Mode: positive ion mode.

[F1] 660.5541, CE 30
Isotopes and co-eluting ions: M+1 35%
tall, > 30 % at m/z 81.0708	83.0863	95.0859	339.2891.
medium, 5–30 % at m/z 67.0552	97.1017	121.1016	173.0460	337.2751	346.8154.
Small ions: 121.1016 C9H13+, 97.1017 C7H13+, 95.0859 C7H11+, 83.0863 C6H11+, 81.0708 C6H9+, 67.0552 C5H7+. Elutes at 15.8 min.

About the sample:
Organism or sample type: Zea mays
Instrument: Thermo Q Exactive Orbitrap
Run details: treatment: control temperature (normal day / normal night); time: 16 days after pollination; method: positive mode; material: Maize kernel; chromatography: Reversed phase; ACE Excel 2 C18-PFP (100 x 2.1mm, 2um)
Title: 2014 Biotron Experiment Metabolites
